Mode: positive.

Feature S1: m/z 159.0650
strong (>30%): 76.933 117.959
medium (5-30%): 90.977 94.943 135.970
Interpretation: Reads as inorganic or metal-containing ion. RT 7.4 min.

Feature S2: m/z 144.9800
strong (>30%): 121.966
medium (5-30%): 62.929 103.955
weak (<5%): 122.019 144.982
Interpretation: Reads as inorganic or metal-containing ion. This scan alone may not settle the call. RT 7.6 min.

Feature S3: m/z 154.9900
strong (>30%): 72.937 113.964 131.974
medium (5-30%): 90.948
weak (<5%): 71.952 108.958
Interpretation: Reads as inorganic or metal-containing ion. RT 7.4 min.

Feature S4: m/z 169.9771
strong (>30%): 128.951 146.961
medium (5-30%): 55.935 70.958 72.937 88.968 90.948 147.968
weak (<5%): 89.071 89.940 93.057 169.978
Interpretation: Reads as inorganic or metal-containing ion. RT 7.3 min.

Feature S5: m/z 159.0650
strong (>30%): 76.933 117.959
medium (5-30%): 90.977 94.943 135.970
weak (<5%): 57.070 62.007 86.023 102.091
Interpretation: Reads as inorganic or metal-containing ion. RT 7.2 min.

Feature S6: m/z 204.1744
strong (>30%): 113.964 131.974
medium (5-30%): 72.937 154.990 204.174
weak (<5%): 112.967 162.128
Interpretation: Tentative composition C14H22N+. This spectrum alone may not be enough to confirm it. Some main peaks are unassigned, so the spectrum may be mixed. RT 7.3 min.

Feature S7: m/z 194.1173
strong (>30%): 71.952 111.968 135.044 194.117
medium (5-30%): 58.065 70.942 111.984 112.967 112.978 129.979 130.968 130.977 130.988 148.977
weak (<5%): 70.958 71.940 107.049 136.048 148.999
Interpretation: Ion C11H16NO2+, likely [M]+ of C11H16NO2; structure open. RT 7.3 min.

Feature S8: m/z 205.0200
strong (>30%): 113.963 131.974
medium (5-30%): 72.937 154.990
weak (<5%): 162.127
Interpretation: Reads as inorganic or metal-containing ion. RT 7.5 min.

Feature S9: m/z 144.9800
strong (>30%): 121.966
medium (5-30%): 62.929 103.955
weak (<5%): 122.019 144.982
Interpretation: Reads as inorganic or metal-containing ion. This scan alone may not settle the call. RT 7.4 min.

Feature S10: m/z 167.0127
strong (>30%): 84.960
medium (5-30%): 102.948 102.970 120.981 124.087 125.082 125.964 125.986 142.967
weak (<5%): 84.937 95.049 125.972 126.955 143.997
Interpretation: Reads as inorganic or metal-containing ion. RT 7.4 min.

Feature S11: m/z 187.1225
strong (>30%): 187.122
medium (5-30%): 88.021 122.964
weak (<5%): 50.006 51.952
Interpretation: Tentative composition C12H15N2+. This scan alone may not settle the call. RT 7.2 min.

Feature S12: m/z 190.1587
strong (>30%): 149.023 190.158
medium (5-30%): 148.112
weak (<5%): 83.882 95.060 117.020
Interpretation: Tentative composition C13H20N+. RT 7.3 min.

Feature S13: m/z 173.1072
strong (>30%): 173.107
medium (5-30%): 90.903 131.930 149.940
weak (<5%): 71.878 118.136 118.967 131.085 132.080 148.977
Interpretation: Reads as inorganic or metal-containing ion. This scan alone may not settle the call. RT 7.5 min.

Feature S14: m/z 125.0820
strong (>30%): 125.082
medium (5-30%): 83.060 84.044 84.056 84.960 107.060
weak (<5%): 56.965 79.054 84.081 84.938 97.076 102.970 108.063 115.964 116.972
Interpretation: Tentative composition C5H9N4+. RT 7.6 min.

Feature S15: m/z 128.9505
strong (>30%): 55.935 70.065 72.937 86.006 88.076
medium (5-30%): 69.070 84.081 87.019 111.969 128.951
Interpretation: Probably not a sample metabolite as such: iron adduct ion, FeC2H3NO2+. This scan alone may not settle the call. RT 7.5 min.

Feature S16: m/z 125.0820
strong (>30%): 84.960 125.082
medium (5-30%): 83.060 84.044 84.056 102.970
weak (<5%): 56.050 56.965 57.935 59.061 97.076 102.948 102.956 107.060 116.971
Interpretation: Ion C5H9N4+, likely [M+H]+ of C5H8N4; structure open. RT 7.4 min.

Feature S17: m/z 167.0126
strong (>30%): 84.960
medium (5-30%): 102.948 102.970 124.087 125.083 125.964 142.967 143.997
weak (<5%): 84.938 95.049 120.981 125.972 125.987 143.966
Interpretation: Reads as inorganic or metal-containing ion. RT 7.2 min.

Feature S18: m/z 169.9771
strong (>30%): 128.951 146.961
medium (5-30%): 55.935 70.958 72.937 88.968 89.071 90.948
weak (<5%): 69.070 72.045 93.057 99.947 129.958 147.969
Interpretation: Reads as inorganic or metal-containing ion. RT 7.5 min.

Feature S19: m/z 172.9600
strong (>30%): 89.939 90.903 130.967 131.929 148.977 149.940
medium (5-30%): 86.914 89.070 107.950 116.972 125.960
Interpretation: Reads as inorganic or metal-containing ion. RT 7.4 min.

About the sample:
Organism or sample type: Rattus
Acquired on: Q Exactive
Preparation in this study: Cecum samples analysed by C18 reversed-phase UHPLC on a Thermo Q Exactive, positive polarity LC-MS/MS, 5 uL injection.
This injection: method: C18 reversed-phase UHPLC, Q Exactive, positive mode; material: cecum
Data set: SEED - Rat Cecum
Keywords: SEED, CMI, rat, cecum
